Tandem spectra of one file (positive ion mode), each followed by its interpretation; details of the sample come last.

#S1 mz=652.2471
(652.246;611) (C27H42NO17+ (precursor));(635.239;318);(634.229;625);(526.127;120);(472.180;323);(454.167;156);(310.128;1000) (C15H20NO6+);(292.119;198) (C15H18NO5+);(235.017;250);(231.048;300);(177.037;146);(161.067;156);(145.050;144) (C6H9O4+);(130.050;153) (C5H8NO3+)
What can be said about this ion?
Tentative composition C27H42NO17+. A better scan would help confirm this. Confidence 0.79. RT = 1.7 min

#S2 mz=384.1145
(384.114;427) (C14H18N5O8+ (precursor));(382.162;130);(274.200;113);(262.148;99);(252.074;1000) (C9H10N5O4+ (C5H8O4 lost));(249.120;77);(245.062;85);(234.063;118);(219.021;107);(206.060;77);(193.077;99) (C13H9N2+ (CH9N3O8 lost));(188.056;176);(133.053;74);(117.055;80) (C5H9O3+)
What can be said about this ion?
[M+H]+ of C14H17N5O8; best candidate, uncertain: S-N6-succinyladenosine, O=C(O)CC(Nc1ncnc2c1ncn2C1OC(CO)C(O)C1O)C(=O)O. Confidence 0.60. RT = 1.7 min.
Structure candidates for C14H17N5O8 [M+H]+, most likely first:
S-N6-succinyladenosine, O=C(O)CC(Nc1ncnc2c1ncn2C1OC(CO)C(O)C1O)C(=O)O (60%)
other (40%)

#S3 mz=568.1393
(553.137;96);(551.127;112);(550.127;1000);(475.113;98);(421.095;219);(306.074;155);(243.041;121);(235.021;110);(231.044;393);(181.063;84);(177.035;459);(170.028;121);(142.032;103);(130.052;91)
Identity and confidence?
Neutral losses: H2O to 550.127. RT = 2.0 min

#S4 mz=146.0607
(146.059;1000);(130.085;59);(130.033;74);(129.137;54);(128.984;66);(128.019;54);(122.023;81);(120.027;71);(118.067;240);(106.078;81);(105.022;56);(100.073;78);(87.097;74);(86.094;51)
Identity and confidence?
Tentative composition C9H8NO+. RT = 2.0 min

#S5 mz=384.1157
(384.116;811) (C14H18N5O8+ (precursor));(376.193;80);(375.046;114);(372.390;85);(336.150;101);(262.154;82);(260.015;93) (C7H6N3O8+ (C7H12N2 lost));(252.075;1000);(206.069;93) (C8H8N5O2+ (C6H10O6 lost));(188.054;152) (C5H8N4O4+•);(184.076;120) (C12H10NO+);(162.137;117);(162.081;189) (C9H10N2O+•);(136.062;197)
Which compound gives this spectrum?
[M+H]+ of C14H17N5O8; best candidate, uncertain: S-N6-succinyladenosine, O=C(O)CC(Nc1ncnc2c1ncn2C1OC(CO)C(O)C1O)C(=O)O. Class: Purine nucleosides. Confidence 0.59. RT = 1.8 min.
Structure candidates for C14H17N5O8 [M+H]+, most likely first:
S-N6-succinyladenosine, O=C(O)CC(Nc1ncnc2c1ncn2C1OC(CO)C(O)C1O)C(=O)O (59%)
other (41%)

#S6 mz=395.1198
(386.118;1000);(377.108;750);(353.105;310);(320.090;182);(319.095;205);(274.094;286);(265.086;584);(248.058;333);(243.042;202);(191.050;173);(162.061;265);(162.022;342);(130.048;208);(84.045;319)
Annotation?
Neutral losses: H2O to 377.108, C2H5NO2 to 320.090. Small ions: 84.045 C4H6NO+. Possible markers: 84.045 (glutamate or glutamine fragment). RT = 1.8 min

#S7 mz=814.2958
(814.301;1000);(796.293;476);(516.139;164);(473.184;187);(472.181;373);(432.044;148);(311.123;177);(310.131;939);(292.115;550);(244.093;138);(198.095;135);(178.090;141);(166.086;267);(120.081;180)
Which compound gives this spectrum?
Small ions: 120.081 C8H10N+. Possible markers: 120.081 (phenylalanine immonium). RT = 2.1 min

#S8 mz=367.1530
(367.149;574) (C17H23N2O7+ (precursor));(361.225;201);(350.146;340);(349.140;1000) (C17H21N2O6+ (H2O lost));(331.129;193) (C17H19N2O5+ (2 H2O lost));(239.059;197) (C14H9NO3+•);(229.094;484) (C10H15NO5+•);(191.046;176) (C9H7N2O3+ (C8H16O4 lost));(188.073;394) (C11H10NO2+ (C6H13NO5 lost));(183.091;172) (C12H11N2+ (C5H12O7 lost));(156.079;238);(117.065;295) (C4H9N2O2+);(116.062;168) (C9H8+•);(110.062;164)
Which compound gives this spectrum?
Likely formula C17H22N2O7 ([M+H]+, ion C17H23N2O7+). A better scan would help confirm this. Confidence 0.75. RT = 1.9 min

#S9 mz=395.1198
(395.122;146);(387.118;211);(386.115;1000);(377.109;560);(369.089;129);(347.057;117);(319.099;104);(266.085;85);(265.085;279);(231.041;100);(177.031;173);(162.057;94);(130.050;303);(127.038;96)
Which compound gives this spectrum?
Neutral losses: H2O to 377.109. Small ions: 130.050 C5H8NO3+. RT = 1.8 min

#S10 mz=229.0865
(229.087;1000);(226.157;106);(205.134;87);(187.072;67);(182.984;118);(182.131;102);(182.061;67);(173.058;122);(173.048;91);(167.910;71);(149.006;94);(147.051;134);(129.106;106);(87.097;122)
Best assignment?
The ion is C14H13O3+. A better scan would help confirm this. RT = 1.9 min

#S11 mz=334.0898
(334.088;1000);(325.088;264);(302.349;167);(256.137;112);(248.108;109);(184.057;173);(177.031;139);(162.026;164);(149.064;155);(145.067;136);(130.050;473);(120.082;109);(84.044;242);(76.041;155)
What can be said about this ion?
Small ions: 130.050 C5H8NO3+, 120.082 C8H10N+. Possible markers: 120.082 (phenylalanine immonium). RT = 2.0 min

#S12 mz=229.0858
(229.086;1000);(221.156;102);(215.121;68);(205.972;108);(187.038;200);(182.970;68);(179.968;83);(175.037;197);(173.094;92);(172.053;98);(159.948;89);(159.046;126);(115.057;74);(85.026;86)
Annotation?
Likely formula C14H12O3 ([M+H]+, ion C14H13O3+). RT = 1.7 min

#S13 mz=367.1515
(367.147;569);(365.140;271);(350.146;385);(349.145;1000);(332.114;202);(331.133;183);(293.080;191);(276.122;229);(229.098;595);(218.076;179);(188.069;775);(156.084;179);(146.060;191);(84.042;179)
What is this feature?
Neutral losses: H2O + NH3 to 332.114, 2 H2O to 331.133. RT = 1.9 min

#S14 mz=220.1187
(220.120;1000) (C9H18NO5+ (precursor));(203.111;26);(202.109;186) (C9H16NO4+ (H2O lost));(184.098;55) (C9H14NO3+ (2 H2O lost));(174.117;24);(166.082;26);(161.100;21);(160.094;35);(142.088;47);(116.034;89) (C4H6NO3+ (C5H12O2 lost));(113.058;18);(98.022;43);(95.048;23);(90.054;159) (C3H8NO2+ (C6H10O3 lost))
Which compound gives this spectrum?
[M+H]+ of C9H17NO5; best candidate, uncertain: pantothenic acid, CC(C)(CO)C(O)C(=O)NCCC(=O)O. A better scan would help confirm this. Confidence 0.53. RT = 1.9 min.
Structure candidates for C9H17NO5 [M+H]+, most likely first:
pantothenic acid, CC(C)(CO)C(O)C(=O)NCCC(=O)O (53%)
2-[(2,4-dihydroxy-3,3-dimethylbutanoyl)amino]propanoic acid, CC(NC(=O)C(O)C(C)(C)CO)C(=O)O (6%)
4-[hydroxy(5-hydroxypentyl)amino]-4-oxobutanoic acid, O=C(O)CCC(=O)N(O)CCCCCO (5%)
other (36%)

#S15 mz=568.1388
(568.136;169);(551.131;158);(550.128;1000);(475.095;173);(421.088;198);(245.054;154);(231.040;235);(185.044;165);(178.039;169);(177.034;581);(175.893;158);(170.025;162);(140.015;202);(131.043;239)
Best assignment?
Neutral losses: H2O to 550.128. Ranked ion formulas (unconfirmed): C24H24F2N3O11+ (score 0.20, explains 83%); C21H25F3N3O12+ (score 0.18, explains 83%). RT = 2.0 min

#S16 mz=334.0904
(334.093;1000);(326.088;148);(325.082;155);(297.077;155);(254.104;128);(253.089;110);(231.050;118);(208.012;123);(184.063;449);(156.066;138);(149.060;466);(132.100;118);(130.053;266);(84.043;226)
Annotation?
No confident match or formula. RT = 2.0 min

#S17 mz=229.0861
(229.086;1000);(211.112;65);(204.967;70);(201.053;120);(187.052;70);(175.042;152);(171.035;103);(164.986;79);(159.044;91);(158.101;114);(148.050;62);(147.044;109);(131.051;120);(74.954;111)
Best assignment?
Likely formula C14H12O3 ([M+H]+, ion C14H13O3+). RT = 1.8 min

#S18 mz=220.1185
(220.118;1000) (C9H18NO5+ (precursor));(203.110;32);(202.108;193) (C9H16NO4+ (H2O lost));(200.048;23);(195.075;26);(184.099;88);(178.016;20);(146.028;24);(124.079;42);(120.081;33) (C8H10N+ (CH8O5 lost));(116.034;33) (C4H6NO3+ (C5H12O2 lost));(98.025;57) (C4H4NO2+ (C5H14O3 lost));(90.055;238) (C3H8NO2+ (C6H10O3 lost));(85.064;32) (C5H9O+ (C4H9NO4 lost))
Annotation?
[M+H]+ of C9H17NO5, probably pantothenic acid, CC(C)(CO)C(O)C(=O)NCCC(=O)O. Class: Organooxygen compounds. A better scan would help confirm this. Confidence 0.86. RT = 1.8 min.
Structure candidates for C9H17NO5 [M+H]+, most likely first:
pantothenic acid, CC(C)(CO)C(O)C(=O)NCCC(=O)O (86%)
other (14%)

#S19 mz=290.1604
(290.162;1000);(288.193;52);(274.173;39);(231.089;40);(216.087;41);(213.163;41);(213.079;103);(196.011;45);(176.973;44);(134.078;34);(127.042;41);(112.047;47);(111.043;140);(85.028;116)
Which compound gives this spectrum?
Likely formula C13H23NO6 ([M+H]+, ion C13H24NO6+). RT = 1.8 min

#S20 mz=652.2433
(652.245;539) (C27H42NO17+ (precursor));(635.249;568) (C27H41NO16+•);(634.232;612) (C27H40NO16+ (H2O lost));(473.183;254) (C25H29O9+ (C2H13NO8 lost));(472.184;331) (C21H30NO11+ (C6H12O6 lost));(355.076;216);(311.131;234);(310.130;1000) (C15H20NO6+);(292.121;494) (C15H18NO5+);(264.125;317) (C14H18NO4+);(244.097;234) (C14H14NO3+);(235.020;263);(231.044;323);(177.035;323)
Best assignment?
Tentative composition C27H42NO17+. A better scan would help confirm this. Confidence 0.67. RT = 1.7 min

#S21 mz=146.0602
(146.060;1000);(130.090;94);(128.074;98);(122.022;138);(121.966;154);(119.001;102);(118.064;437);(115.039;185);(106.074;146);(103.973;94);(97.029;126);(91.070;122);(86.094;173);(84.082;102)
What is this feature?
The ion is C9H8NO+. May be an in-source fragment. RT = 2.0 min

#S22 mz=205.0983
(205.097;171) (C11H13N2O2+ (precursor));(190.205;47);(189.070;73);(188.072;1000) (C11H10NO2+ (NH3 lost));(178.058;52);(158.002;54);(147.063;56);(146.060;259) (C9H8NO+ (C2H5NO lost));(144.080;262);(142.072;103);(132.080;78);(123.016;51);(118.066;127) (C8H8N+ (C3H5NO2 lost));(98.974;52)
What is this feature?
[M+H]+ of C11H12N2O2; best candidate, uncertain: Tryptophan, NC(Cc1c[nH]c2ccccc12)C(=O)O. A better scan would help confirm this. Confidence 0.69. RT = 1.8 min.
Structure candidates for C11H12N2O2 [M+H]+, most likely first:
Tryptophan, NC(Cc1c[nH]c2ccccc12)C(=O)O (69%)
other (31%)

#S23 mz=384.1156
(384.118;687) (C14H18N5O8+ (precursor));(332.223;83);(292.123;75);(275.094;78);(254.089;89);(253.071;115);(252.074;1000) (C9H10N5O4+ (C5H8O4 lost));(246.053;106);(206.066;155);(198.089;86) (C8H12N3O3+ (C6H6N2O5 lost));(192.055;195);(188.060;103) (C10H8N2O2+•);(162.077;124);(129.104;106) (C6H13N2O+)
Which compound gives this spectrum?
[M+H]+ of C14H17N5O8, probably S-N6-succinyladenosine, O=C(O)CC(Nc1ncnc2c1ncn2C1OC(CO)C(O)C1O)C(=O)O. Confidence 0.84. RT = 1.7 min.
Structure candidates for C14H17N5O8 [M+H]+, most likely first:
S-N6-succinyladenosine, O=C(O)CC(Nc1ncnc2c1ncn2C1OC(CO)C(O)C1O)C(=O)O (84%)
other (16%)

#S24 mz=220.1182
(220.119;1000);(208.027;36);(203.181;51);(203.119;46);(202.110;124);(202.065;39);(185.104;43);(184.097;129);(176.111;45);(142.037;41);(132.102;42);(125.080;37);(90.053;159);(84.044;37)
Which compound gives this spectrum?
Likely formula C9H17NO5 ([M+H]+, ion C9H18NO5+). RT = 1.7 min

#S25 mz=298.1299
(298.131;334) (C14H20NO6+ (precursor));(281.114;129);(280.118;1000) (C14H18NO5+ (H2O lost));(262.109;376) (C14H16NO4+ (2 H2O lost));(235.114;115);(234.111;209) (C13H16NO3+ (CH2O2 + H2O lost));(231.103;118);(175.039;223);(169.036;178) (C7H7NO4+•);(166.076;178);(153.063;160);(152.064;171);(120.077;150);(84.079;206)
Which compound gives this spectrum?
Tentative composition C14H20NO6+. Confidence 0.59. RT = 1.6 min

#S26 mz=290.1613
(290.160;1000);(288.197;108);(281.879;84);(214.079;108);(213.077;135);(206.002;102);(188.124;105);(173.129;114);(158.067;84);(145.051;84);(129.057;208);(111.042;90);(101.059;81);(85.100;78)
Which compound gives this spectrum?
Tentative composition C13H24NO6+. A better scan would help confirm this. RT = 1.8 min

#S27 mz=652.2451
(652.250;622) (C27H42NO17+ (precursor));(636.242;90);(635.231;328);(634.232;1000) (C27H40NO16+ (H2O lost));(473.185;118);(472.181;212) (C21H30NO11+ (C6H12O6 lost));(311.135;171) (C12H23O9+);(310.128;953) (C15H20NO6+);(292.118;326) (C15H18NO5+);(264.122;179);(180.103;54) (C10H14NO2+);(178.085;81) (C10H12NO2+);(166.086;89) (C9H12NO2+);(145.050;54) (C6H9O4+)
What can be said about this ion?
Likely formula C27H41NO17 ([M+H]+, ion C27H42NO17+). Confidence 0.90. RT = 2.0 min

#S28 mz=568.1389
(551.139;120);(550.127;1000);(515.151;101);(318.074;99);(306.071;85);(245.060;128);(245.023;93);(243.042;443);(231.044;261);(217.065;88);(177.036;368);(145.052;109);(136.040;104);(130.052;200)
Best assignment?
Neutral losses: H2O to 550.127. Ranked ion formulas (unconfirmed): C21H25F3N3O12+ (score 0.16, explains 92%); C27H26N3O9S+ (score 0.09, explains 92%). RT = 1.9 min

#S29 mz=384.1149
(384.114;709) (C14H18N5O8+ (precursor));(349.142;147);(299.100;101) (C11H15N4O6+ (C3H3NO2 lost));(295.073;98);(271.029;106);(253.075;261) (C13H9N4O2+ (CH9NO6 lost));(252.074;1000) (C9H10N5O4+ (C5H8O4 lost));(237.152;92);(234.063;408);(192.051;220);(188.057;125);(169.101;98);(168.811;82);(162.078;163) (C7H8N5+)
Which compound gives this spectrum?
[M+H]+ of C14H17N5O8; best candidate, uncertain: S-N6-succinyladenosine, O=C(O)CC(Nc1ncnc2c1ncn2C1OC(CO)C(O)C1O)C(=O)O. Confidence 0.60. RT = 1.8 min.
Structure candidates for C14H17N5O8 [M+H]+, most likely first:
S-N6-succinyladenosine, O=C(O)CC(Nc1ncnc2c1ncn2C1OC(CO)C(O)C1O)C(=O)O (60%)
other (40%)

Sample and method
Species: Mus musculus
Instrument: maXis
Material: liver
Project: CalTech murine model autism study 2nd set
